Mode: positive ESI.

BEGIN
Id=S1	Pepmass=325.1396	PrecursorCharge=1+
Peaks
81.0337 <56> = C5H5O+
83.0495 <49> = C5H7O+
85.0286 <91> = C4H5O2+
87.0442 <66> = C4H7O2+
95.0492 <45> = C6H7O+
97.0283 <54> = C5H5O2+
99.0441 <46> = C5H7O2+
110.0602 <37> = C6H8NO+
111.0443 <66> = C6H7O2+
119.0852 <36> = C9H11+
124.0758 <50> = C7H10NO+
129.0548 <40> = C6H9O3+ (loss of C9H12N2O3)
140.0707 <61> = C7H10NO2+ (loss of C8H11NO4)
145.1011 <39> = C11H13+ (loss of C4H8N2O6)
168.0655 <67> = C8H10NO3+ (loss of C7H11NO3)
173.0962 <42> = C12H13O+ (loss of C3H8N2O5)
218.1178 <46> = C13H16NO2+ (loss of C2H5NO4)
220.0975 <39> = C12H14NO3+ (loss of C3H7NO3)
237.0896 <41>
243.1044 <35>
261.1224 <74>
262.1082 <71> = C14H16NO4+ (loss of CH5NO2)
263.1033 <47> = C13H15N2O4+ (loss of C2H6O2)
265.1180 <51> = C13H17N2O4+ (loss of C2H4O2)
279.0978 <54> = C13H15N2O5+ (loss of C2H6O)
279.1340 <109> = C14H19N2O4+ (loss of CH2O2)
280.1189 <55> = C14H18NO5+ (loss of CH3NO)
281.1140 <35> = C13H17N2O5+ (loss of C2H4O)
289.1180 <162> = C15H17N2O4+ (loss of 2 H2O)
290.1040 <47>
293.1452 <58>
307.0928 <88>
307.1293 <432> = C15H19N2O5+ (loss of H2O)
307.1655 <61>
308.1156 <148>
325.1407 <999> = C15H21N2O6+ (precursor)
END
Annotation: Ion C15H21N2O6+, likely [M+H]+ of C15H20N2O6; structure open. tR 103 s.

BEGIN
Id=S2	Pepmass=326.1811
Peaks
81.0339 <285> = C5H5O+
83.0493 <288> = C5H7O+
85.0286 <689> = C4H5O2+
87.0442 <549> = C4H7O2+
95.0494 <303> = C6H7O+
97.0285 <601> = C5H5O2+
99.0441 <421> = C5H7O2+
101.0598 <319> = C5H9O2+
111.0442 <657> = C6H7O2+
113.0598 <468> = C6H9O2+
115.0391 <384> = C5H7O3+
127.0391 <999> = C6H7O3+ (loss of C7H21NO5)
129.0548 <346> = C6H9O3+ (loss of C7H19NO5)
139.0392 <840> = C7H7O3+ (loss of C6H21NO5)
141.0548 <333> = C7H9O3+ (loss of C6H19NO5)
153.0548 <434> = C8H9O3+ (loss of C5H19NO5)
155.0344 <272> = C7H7O4+ (loss of C6H21NO4)
167.0342 <311> = C8H7O4+ (loss of C5H21NO4)
169.0496 <316> = C8H9O4+ (loss of C5H19NO4)
181.0493 <551>
195.0660 <243> = C10H11O4+ (loss of C3H17NO4)
199.0598 <394>
209.0450 <356>
223.0599 <244>
227.0548 <571>
241.0709 <575>
259.0810 <575>
262.1066 <257>
277.0916 <286>
280.1219 <307>
290.1051 <339>
308.1168 <767>
308.1521 <489>
308.1885 <296>
309.1079 <974>
309.1410 <559>
END
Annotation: Ion formula probably C13H28NO8+. This spectrum alone may not be enough to confirm it. tR 103 s.

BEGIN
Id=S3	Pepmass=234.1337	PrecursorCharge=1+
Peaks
82.0653 <103> = C5H8N+ (loss of C5H12O5)
83.0494 <457> = C5H7O+ (loss of C5H13NO4)
84.0445 <128> = C4H6NO+ (loss of C6H14O4)
95.0493 <101> = C6H7O+ (loss of C4H13NO4)
97.0648 <186> = C6H9O+ (loss of C4H11NO4)
98.0601 <172> = C5H8NO+ (loss of C5H12O4)
99.0441 <402> = C5H7O2+ (loss of C5H13NO3)
100.0758 <179> = C5H10NO+ (loss of C5H10O4)
110.0601 <483> = C6H8NO+ (loss of C4H12O4)
111.0441 <420> = C6H7O2+ (loss of C4H13NO3)
113.0597 <110> = C6H9O2+ (loss of C4H11NO3)
114.0552 <93> = C5H8NO2+ (loss of C5H12O3)
116.0707 <108> = C5H10NO2+ (loss of C5H10O3)
124.0759 <261> = C7H10NO+ (loss of C3H10O4)
125.0598 <440> = C7H9O2+ (loss of C3H11NO3)
126.0549 <114> = C6H8NO2+ (loss of C4H12O3)
128.0707 <451> = C6H10NO2+ (loss of C4H10O3)
135.0806 <103> = C9H11O+ (loss of CH9NO4)
140.0708 <186> = C7H10NO2+ (loss of C3H10O3)
142.0500 <97>
142.0864 <999> = C7H12NO2+ (loss of C3H8O3)
143.0704 <184> = C7H11O3+ (loss of C3H9NO2)
152.0707 <293> = C8H10NO2+ (loss of C2H10O3)
153.0911 <91> = C9H13O2+ (loss of CH7NO3)
160.0970 <418> = C7H14NO3+ (loss of C3H6O2)
163.0754 <120> = C10H11O2+ (loss of H9NO3)
167.0706 <142> = C9H11O3+ (loss of CH9NO2)
170.0813 <329> = C8H12NO3+ (loss of C2H8O2)
181.0860 <440> = C10H13O3+ (loss of 2 H2O + NH3)
184.0970 <501> = C9H14NO3+ (loss of CH6O2)
185.0443 <89>
188.1064 <144>
199.0966 <579> = C10H15O4+ (loss of H2O + NH3)
202.1075 <717> = C9H16NO4+ (loss of CH4O)
216.1038 <194>
217.1076 <419> = C10H17O5+ (loss of NH3)
END
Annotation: Tentatively N-(4-hydroxy-2,5-dimethoxy-6-methyloxan-3-yl)acetamide, COC1OC(C)C(OC)C(O)C1NC(C)=O or a related isomer (C10H19NO5, [M+H]+). Likely class: Organooxygen compounds. tR 108 s.

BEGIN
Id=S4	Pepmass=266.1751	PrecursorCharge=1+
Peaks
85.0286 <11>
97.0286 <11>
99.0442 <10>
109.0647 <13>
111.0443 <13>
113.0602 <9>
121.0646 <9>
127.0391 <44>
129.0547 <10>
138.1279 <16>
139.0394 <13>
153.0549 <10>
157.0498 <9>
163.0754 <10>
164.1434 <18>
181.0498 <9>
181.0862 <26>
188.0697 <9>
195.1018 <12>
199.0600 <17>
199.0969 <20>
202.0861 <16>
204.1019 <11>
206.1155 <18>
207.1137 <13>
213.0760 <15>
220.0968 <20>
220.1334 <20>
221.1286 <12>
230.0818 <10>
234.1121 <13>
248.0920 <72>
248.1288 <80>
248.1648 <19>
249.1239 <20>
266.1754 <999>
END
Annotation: Ion formula probably C15H24NO3+. tR 110 s.

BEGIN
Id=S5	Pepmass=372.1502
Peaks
75.0444 <119> = C3H7O2+
81.0337 <58> = C5H5O+
83.0493 <114> = C5H7O+
85.0286 <656> = C4H5O2+
87.0442 <306> = C4H7O2+
97.0285 <279> = C5H5O2+
99.0441 <315> = C5H7O2+
101.0598 <163> = C5H9O2+
109.0285 <76> = C6H5O2+
111.0442 <192> = C6H7O2+
113.0234 <134> = C5H5O3+
113.0598 <66> = C6H9O2+
115.0391 <77> = C5H7O3+
117.0547 <54> = C5H9O3+
127.0391 <364> = C6H7O3+
129.0547 <143> = C6H9O3+
131.0340 <103> = C5H7O4+
141.0547 <161> = C7H9O3+
143.0704 <70> = C7H11O3+
145.0497 <194> = C6H9O4+
155.0340 <999> = C7H7O4+
159.0655 <269> = C7H11O4+
161.0811 <62> = C7H13O4+
173.0447 <337> = C7H9O5+ (loss of C6H17NO6)
177.0760 <266> = C7H13O5+ (loss of C6H13NO6)
191.0551 <172> = C7H11O6+ (loss of C6H15NO5)
191.0914 <53> = C8H15O5+ (loss of C5H11NO6)
291.0872 <56>
309.0985 <56>
319.0821 <80>
319.1187 <75>
337.0935 <134>
337.1300 <80>
354.1193 <54>
355.1022 <128>
372.1446 <59>
END
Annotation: Tentatively COC1OC(C(=O)O)C(OC2OC(C)C(O)C(O)C2O)C(O)C1O or a related isomer (C13H22O11, [M+NH4]+). Likely class: Organooxygen compounds. tR 110 s.

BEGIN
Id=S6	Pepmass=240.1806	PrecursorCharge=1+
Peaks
75.0443 <68> = C3H7O2+ (loss of C7H19NO3)
81.0337 <249> = C5H5O+ (loss of C5H21NO4)
83.0493 <85> = C5H7O+ (loss of C5H19NO4)
85.0286 <221> = C4H5O2+ (loss of C6H21NO3)
85.0648 <53> = C5H9O+ (loss of C5H17NO4)
87.0442 <378> = C4H7O2+ (loss of C6H19NO3)
89.0598 <328> = C4H9O2+ (loss of C6H17NO3)
90.0630 <39>
95.0493 <121> = C6H7O+ (loss of C4H19NO4)
97.0285 <166> = C5H5O2+ (loss of C5H21NO3)
99.0441 <537> = C5H7O2+ (loss of C5H19NO3)
101.0599 <80> = C5H9O2+ (loss of C5H17NO3)
103.0392 <44> = C4H7O3+ (loss of C6H19NO2)
109.0286 <134>
111.0441 <150> = C6H7O2+ (loss of C4H19NO3)
113.0598 <261> = C6H9O2+ (loss of C4H17NO3)
115.0391 <61> = C5H7O3+ (loss of C5H19NO2)
117.0547 <42> = C5H9O3+ (loss of C5H17NO2)
127.0391 <499>
127.0755 <159> = C7H11O2+ (loss of C3H15NO3)
129.0547 <120> = C6H9O3+ (loss of C4H17NO2)
133.0860 <160>
141.0547 <316>
143.0706 <46>
145.0497 <43>
155.0344 <50>
155.0704 <149>
159.0654 <999>
173.0810 <352>
191.0915 <410>
194.0806 <48>
195.1231 <471> = C8H19O5+ (loss of C2H7N)
204.1019 <57>
222.0762 <64>
222.1113 <87>
222.1486 <68>
END
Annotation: Ion C10H26NO5+, likely [M+NH4]+ of C10H22O5; structure open. tR 112 s.

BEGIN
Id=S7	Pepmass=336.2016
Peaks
83.0505 <36>
85.0298 <28>
87.0453 <25>
95.0493 <26>
97.0285 <44> = C5H5O2+
98.0601 <31>
99.0442 <67> = C5H7O2+
101.0599 <61> = C5H9O2+
109.0653 <27>
110.0602 <78> = C6H8NO+
111.0442 <56> = C6H7O2+
112.0760 <27>
125.0599 <31>
126.0551 <27>
128.0707 <47> = C6H10NO2+
135.0439 <31>
138.0549 <23>
140.0706 <41> = C7H10NO2+ (loss of C8H20O5)
142.0864 <45> = C7H12NO2+ (loss of C8H18O5)
144.1020 <100> = C7H14NO2+ (loss of C8H16O5)
153.0550 <26>
160.0969 <78> = C7H14NO3+ (loss of C8H16O4)
162.1127 <999> = C7H16NO3+ (loss of C8H14O4)
167.0703 <27>
176.0920 <176> = C7H14NO4+ (loss of C8H16O3)
176.1276 <27>
195.0652 <30>
255.0855 <29>
283.0767 <24>
283.1134 <25>
291.1334 <29>
304.1340 <72>
304.1708 <279>
318.0941 <49>
318.1340 <68>
319.1240 <57>
END
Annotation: Ion formula probably C15H30NO7+. tR 115 s.

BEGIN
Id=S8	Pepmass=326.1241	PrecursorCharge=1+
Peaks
75.0444 <218> = C3H7O2+
81.0337 <92> = C5H5O+
83.0493 <121> = C5H7O+
85.0286 <603> = C4H5O2+
87.0442 <999> = C4H7O2+
97.0285 <961> = C5H5O2+
99.0442 <208> = C5H7O2+
103.0391 <93> = C4H7O3+
111.0442 <518> = C6H7O2+
115.0391 <315> = C5H7O3+
117.0548 <130> = C5H9O3+
123.0442 <112> = C7H7O2+
127.0391 <853> = C6H7O3+ (loss of C9H13NO4)
129.0548 <246> = C6H9O3+ (loss of C9H11NO4)
133.0496 <310> = C5H9O4+ (loss of C10H11NO3)
137.0600 <130> = C8H9O2+ (loss of C7H11NO5)
139.0391 <170> = C7H7O3+ (loss of C8H13NO4)
141.0547 <145> = C7H9O3+ (loss of C8H11NO4)
147.0659 <145> = C6H11O4+ (loss of C9H9NO3)
151.0392 <206> = C8H7O3+ (loss of C7H13NO4)
165.0548 <251> = C9H9O3+ (loss of C6H11NO4)
169.0496 <328> = C8H9O4+ (loss of C7H11NO3)
183.0653 <132> = C9H11O4+ (loss of C6H9NO3)
193.0497 <142> = C10H9O4+ (loss of C5H11NO3)
211.0602 <509> = C10H11O5+ (loss of C5H9NO2)
225.0760 <211> = C11H13O5+ (loss of C4H7NO2)
229.0696 <128>
243.0864 <262> = C11H15O6+ (loss of C4H5NO)
261.0961 <123>
279.1077 <418>
292.0828 <98>
292.1196 <107>
293.1059 <152>
310.0935 <154>
310.1310 <182>
311.1208 <239>
END
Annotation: The ion is C15H20NO7+. This scan alone may not settle the call. tR 119 s.

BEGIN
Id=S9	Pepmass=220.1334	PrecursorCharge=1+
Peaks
82.0651 <8> = C5H8N+ (loss of C8H10O2)
83.0493 <22> = C5H7O+ (loss of C8H11NO)
84.0445 <21> = C4H6NO+ (loss of C9H12O)
85.0285 <7> = C4H5O2+ (loss of C9H13N)
85.0648 <10> = C5H9O+ (loss of C8H9NO)
86.0601 <12> = C4H8NO+ (loss of C9H10O)
96.0444 <41> = C5H6NO+ (loss of C8H12O)
97.0285 <13> = C5H5O2+ (loss of C8H13N)
97.0651 <9> = C6H9O+ (loss of C7H9NO)
99.0444 <9> = C5H7O2+ (loss of C8H11N)
100.0756 <9> = C5H10NO+ (loss of C8H8O)
110.0602 <26> = C6H8NO+ (loss of C7H10O)
111.0441 <85> = C6H7O2+ (loss of C7H11N)
113.0597 <23> = C6H9O2+ (loss of C7H9N)
114.0552 <14> = C5H8NO2+ (loss of C8H10)
116.0706 <12> = C5H10NO2+ (loss of C8H8)
125.0600 <10> = C7H9O2+ (loss of C6H9N)
126.0550 <27> = C6H8NO2+ (loss of C7H10)
128.0706 <92> = C6H10NO2+ (loss of C7H8)
138.0550 <43> = C7H8NO2+ (loss of C6H10)
142.0865 <7> = C7H12NO2+ (loss of C6H6)
146.0812 <30>
152.0704 <12> = C8H10NO2+ (loss of C5H8)
156.0653 <11>
160.0758 <7> = C10H10NO+ (loss of C3H8O)
160.1122 <7> = C11H14N+ (loss of C2H4O2)
167.0704 <7>
170.0812 <81>
174.0906 <15> = C11H12NO+ (loss of C2H6O)
174.1275 <18> = C12H16N+ (loss of CH2O2)
185.0813 <8>
188.0918 <41>
192.1005 <8>
202.0862 <26>
202.1225 <46> = C13H16NO+ (loss of H2O)
220.1333 <999> = C13H18NO2+ (precursor)
END
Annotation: Ion C13H18NO2+, likely [M+H]+ of C13H17NO2; structure open. tR 122 s.

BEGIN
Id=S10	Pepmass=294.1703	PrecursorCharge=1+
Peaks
83.0493 <24> = C5H7O+
84.0446 <15> = C4H6NO+
85.0285 <16> = C4H5O2+
87.0442 <18> = C4H7O2+
95.0491 <12> = C6H7O+ (loss of C10H17NO3)
97.0285 <14> = C5H5O2+ (loss of C11H19NO2)
98.0603 <14> = C5H8NO+ (loss of C11H16O3)
99.0442 <12> = C5H7O2+ (loss of C11H17NO2)
101.0598 <37> = C5H9O2+ (loss of C11H15NO2)
110.0600 <16> = C6H8NO+ (loss of C10H16O3)
111.0440 <28> = C6H7O2+ (loss of C10H17NO2)
113.0597 <28> = C6H9O2+ (loss of C10H15NO2)
126.0550 <34> = C6H8NO2+ (loss of C10H16O2)
127.0392 <16> = C6H7O3+ (loss of C10H17NO)
128.0705 <12> = C6H10NO2+ (loss of C10H14O2)
129.0547 <13> = C6H9O3+ (loss of C10H15NO)
138.0550 <17> = C7H8NO2+ (loss of C9H16O2)
139.0388 <14> = C7H7O3+ (loss of C9H17NO)
141.0547 <15> = C7H9O3+ (loss of C9H15NO)
152.0709 <17> = C8H10NO2+ (loss of C8H14O2)
155.0341 <11> = C7H7O4+ (loss of C9H17N)
168.0656 <15> = C8H10NO3+ (loss of C8H14O)
169.0498 <18> = C8H9O4+ (loss of C8H15N)
170.0812 <12> = C8H12NO3+ (loss of C8H12O)
234.1130 <13> = C13H16NO3+ (loss of C3H8O)
234.1487 <24> = C14H20NO2+ (loss of C2H4O2)
244.1174 <20>
248.1268 <15>
249.1226 <15>
258.1126 <18>
262.1290 <57>
276.0878 <20>
276.1243 <51>
276.1604 <22> = C16H22NO3+ (loss of H2O)
277.1188 <35>
294.1706 <999> = C16H24NO4+ (precursor)
END
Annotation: The ion is C16H24NO4+. This scan alone may not settle the call. tR 123 s.

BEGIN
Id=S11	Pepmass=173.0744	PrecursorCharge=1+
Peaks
75.0443 <16>
81.0337 <72> = C5H5O+ (loss of C2H8N2S)
83.0493 <26> = C5H7O+ (loss of C2H6N2S)
85.0285 <28>
85.0649 <37> = C5H9O+ (loss of C2H4N2S)
87.0441 <13>
95.0492 <73> = C6H7O+ (loss of CH6N2S)
95.0856 <14>
97.0285 <41>
97.0649 <23>
98.0363 <14>
99.0441 <56>
100.1121 <14>
109.0284 <24>
111.0441 <55>
113.0234 <17>
113.0598 <96>
113.0789 <16>
117.0118 <179> = C3H5N2OS+ (loss of C4H8)
123.0441 <18>
127.0755 <26>
137.0597 <18>
141.0548 <31>
145.0430 <628> = C5H9N2OS+ (loss of C2H4)
155.0706 <15>
155.1067 <14>
173.0743 <999> = C7H13N2OS+ (precursor)
END
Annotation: Ion C7H13N2OS+, likely [M+H]+ of C7H12N2OS; structure open. This scan alone may not settle the call. tR 124 s.

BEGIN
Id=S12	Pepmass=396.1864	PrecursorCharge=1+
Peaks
83.0494 <119> = C5H7O+
84.0445 <182> = C4H6NO+
85.0286 <105> = C4H5O2+
96.0444 <140> = C5H6NO+
97.0285 <142> = C5H5O2+
98.0601 <182> = C5H8NO+
99.0441 <112> = C5H7O2+
111.0442 <210> = C6H7O2+
116.0707 <91> = C5H10NO2+
126.0551 <696> = C6H8NO2+
127.0391 <91> = C6H7O3+
128.0706 <100> = C6H10NO2+
138.0551 <999> = C7H8NO2+
140.0709 <101> = C7H10NO2+
141.0547 <147> = C7H9O3+
144.0657 <426> = C6H10NO3+
156.0655 <98> = C7H10NO3+
158.0812 <90> = C7H12NO3+
168.0657 <378> = C8H10NO3+
170.0814 <110> = C8H12NO3+
182.0814 <115> = C9H12NO3+
186.0763 <608> = C8H12NO4+
187.0606 <127> = C8H11O5+
188.0918 <104> = C8H14NO4+
200.0918 <132> = C9H14NO4+ (loss of C7H16O6)
202.1078 <80> = C9H16NO4+ (loss of C7H14O6)
204.0866 <320> = C8H14NO5+ (loss of C8H16O5)
218.1025 <442> = C9H16NO5+ (loss of C7H14O5)
236.1133 <81> = C9H18NO6+ (loss of C7H12O4)
360.1068 <83>
361.0922 <106>
361.1369 <92>
364.1591 <126>
378.1176 <228>
379.1102 <168>
379.1495 <157>
END
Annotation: Tentatively COC1OC(C)C(OC2OC(CO)C(O)C(OC)C2NC(C)=O)C(O)C1O or a related isomer (C16H29NO10, [M+H]+). Likely class: Organooxygen compounds. tR 125 s.

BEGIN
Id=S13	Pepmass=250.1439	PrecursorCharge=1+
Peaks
84.0446 <13> = C4H6NO+ (loss of C10H14O2)
86.0600 <11> = C4H8NO+ (loss of C10H12O2)
95.0492 <10> = C6H7O+ (loss of C8H13NO2)
97.0285 <19> = C5H5O2+ (loss of C9H15NO)
98.0601 <11> = C5H8NO+ (loss of C9H12O2)
99.0444 <12> = C5H7O2+ (loss of C9H13NO)
110.0603 <15> = C6H8NO+ (loss of C8H12O2)
111.0443 <21> = C6H7O2+ (loss of C8H13NO)
113.0601 <12> = C6H9O2+ (loss of C8H11NO)
126.0551 <26> = C6H8NO2+ (loss of C8H12O)
127.0393 <20> = C6H7O3+ (loss of C8H13N)
128.0706 <24> = C6H10NO2+ (loss of C8H10O)
140.0707 <16> = C7H10NO2+ (loss of C7H10O)
141.0548 <18> = C7H9O3+ (loss of C7H11N)
155.0710 <11> = C8H11O3+ (loss of C6H9N)
158.0814 <12> = C7H12NO3+ (loss of C7H8)
162.0913 <10> = C10H12NO+ (loss of C4H8O2)
168.0656 <12> = C8H10NO3+ (loss of C6H10)
169.0497 <11>
176.1067 <20> = C11H14NO+ (loss of C3H6O2)
182.0815 <13> = C9H12NO3+ (loss of C5H8)
190.0867 <13> = C11H12NO2+ (loss of C3H8O)
190.1221 <22> = C12H16NO+ (loss of C2H4O2)
197.0445 <18>
200.0918 <30>
204.1020 <27> = C12H14NO2+ (loss of C2H6O)
204.1387 <16> = C13H18NO+ (loss of CH2O2)
205.0967 <16>
206.1174 <17> = C12H16NO2+ (loss of C2H4O)
218.1018 <21>
222.1113 <16>
232.0968 <69>
232.1338 <50> = C14H18NO2+ (loss of H2O)
232.1518 <17>
233.1002 <12>
250.1441 <999> = C14H20NO3+ (precursor)
END
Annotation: Ion formula probably C14H20NO3+. tR 130 s.

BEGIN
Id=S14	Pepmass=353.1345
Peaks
83.0493 <75> = C5H7O+
85.0286 <153> = C4H5O2+
87.0444 <85> = C4H7O2+
95.0493 <83> = C6H7O+
98.0602 <87> = C5H8NO+
99.0441 <76> = C5H7O2+
110.0602 <73> = C6H8NO+
111.0441 <100> = C6H7O2+
113.0597 <72> = C6H9O2+
118.0861 <96> = C5H12NO2+
124.0759 <75> = C7H10NO+
127.0394 <69> = C6H7O3+
136.0760 <68> = C8H10NO+
160.0972 <130> = C7H14NO3+ (loss of C9H7NO4)
161.0988 <120>
164.0703 <74> = C9H10NO2+ (loss of C7H11NO5)
173.0961 <66> = C12H13O+ (loss of C4H8N2O6)
174.1130 <67> = C8H16NO3+ (loss of C8H5NO4)
175.1151 <97>
201.0908 <85> = C13H13O2+ (loss of C3H8N2O5)
246.1129 <93> = C14H16NO3+ (loss of C2H5NO4)
275.1009 <87> = C11H17NO7+•
289.1157 <189> = C12H19NO7+•
290.1035 <88>
291.1341 <110> = C15H19N2O4+ (loss of CH2O3)
293.1134 <128> = C14H17N2O5+ (loss of C2H4O2)
307.1277 <204>
308.1161 <87>
317.1114 <247>
318.0981 <112> = C16H16NO6+ (loss of H2O + NH3)
321.1749 <86>
335.1237 <775> = C16H19N2O6+ (loss of H2O)
335.1607 <194>
336.1106 <265>
336.1501 <136>
353.1345 <999> = C16H21N2O7+ (precursor)
END
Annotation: Ion formula probably C16H21N2O7+. tR 132 s.

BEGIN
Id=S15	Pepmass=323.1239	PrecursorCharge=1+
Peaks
81.0336 <46> = C5H5O+
83.0493 <77> = C5H7O+
85.0286 <111> = C4H5O2+
87.0443 <92> = C4H7O2+
95.0493 <60> = C6H7O+
97.0286 <56> = C5H5O2+
99.0441 <99> = C5H7O2+
101.0599 <99> = C5H9O2+
109.0650 <47> = C7H9O+
110.0602 <48> = C6H8NO+
111.0442 <89> = C6H7O2+
124.0757 <58> = C7H10NO+ (loss of C8H9NO5)
126.0551 <50> = C6H8NO2+ (loss of C9H11NO4)
127.0391 <118> = C6H7O3+ (loss of C9H12N2O3)
138.0549 <63> = C7H8NO2+ (loss of C8H11NO4)
139.0396 <51> = C7H7O3+ (loss of C8H12N2O3)
189.0902 <43> = C12H13O2+ (loss of C3H6N2O4)
216.1016 <51> = C13H14NO2+ (loss of C2H5NO4)
234.1120 <49> = C13H16NO3+ (loss of C2H3NO3)
259.1076 <82> = C14H15N2O3+ (loss of CH2O2 + H2O)
260.0912 <46> = C14H14NO4+ (loss of CH5NO2)
261.1247 <80>
263.1042 <73>
273.0881 <43> = C14H13N2O4+ (loss of CH6O2)
273.1215 <52>
277.1191 <168> = C14H17N2O4+ (loss of CH2O2)
278.0998 <51>
287.1029 <88> = C15H15N2O4+ (loss of 2 H2O)
288.0881 <44>
291.0990 <176>
291.1331 <82>
305.1143 <393> = C15H17N2O5+ (loss of H2O)
305.1505 <317>
306.0995 <121>
306.1403 <87>
323.1251 <999> = C15H19N2O6+ (precursor)
END
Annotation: Ion C15H19N2O6+, likely [M+H]+ of C15H18N2O6; structure open. tR 134 s.

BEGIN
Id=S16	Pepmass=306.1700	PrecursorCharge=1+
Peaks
83.0494 <13> = C5H7O+
85.0286 <10> = C4H5O2+
95.0491 <16> = C6H7O+
96.0808 <36> = C6H10N+
98.0600 <17> = C5H8NO+
99.0444 <12> = C5H7O2+
109.0651 <11> = C7H9O+ (loss of C10H15NO3)
110.0604 <11> = C6H8NO+ (loss of C11H16O3)
111.0443 <19> = C6H7O2+ (loss of C11H17NO2)
125.0601 <9> = C7H9O2+ (loss of C10H15NO2)
126.0552 <18> = C6H8NO2+ (loss of C11H16O2)
137.0601 <12> = C8H9O2+ (loss of C9H15NO2)
138.0549 <13> = C7H8NO2+ (loss of C10H16O2)
147.0804 <10> = C10H11O+ (loss of C7H13NO3)
168.0653 <10> = C8H10NO3+ (loss of C9H14O)
179.0697 <12> = C10H11O3+ (loss of C7H13NO)
183.0656 <11> = C9H11O4+ (loss of C8H13N)
197.0812 <15> = C10H13O4+ (loss of C7H11N)
207.0655 <12> = C11H11O4+ (loss of C6H13N)
207.1011 <14> = C12H15O3+ (loss of C5H9NO)
225.0761 <26>
228.1389 <11> = C15H18NO+ (loss of C2H6O3)
235.0966 <15> = C13H15O4+ (loss of C4H9N)
243.0868 <20>
246.1503 <10>
253.0711 <22>
253.1074 <23>
261.1252 <10>
271.0822 <33>
271.1178 <21>
274.1483 <33>
288.1265 <26>
288.1617 <27>
289.0883 <17>
289.1216 <21>
306.1718 <999> = C17H24NO4+ (precursor)
END
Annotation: Ion formula probably C17H24NO4+. tR 144 s.

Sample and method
Source given for the study: environmental samples
Mass spectrometer: Q Exactive
Preparation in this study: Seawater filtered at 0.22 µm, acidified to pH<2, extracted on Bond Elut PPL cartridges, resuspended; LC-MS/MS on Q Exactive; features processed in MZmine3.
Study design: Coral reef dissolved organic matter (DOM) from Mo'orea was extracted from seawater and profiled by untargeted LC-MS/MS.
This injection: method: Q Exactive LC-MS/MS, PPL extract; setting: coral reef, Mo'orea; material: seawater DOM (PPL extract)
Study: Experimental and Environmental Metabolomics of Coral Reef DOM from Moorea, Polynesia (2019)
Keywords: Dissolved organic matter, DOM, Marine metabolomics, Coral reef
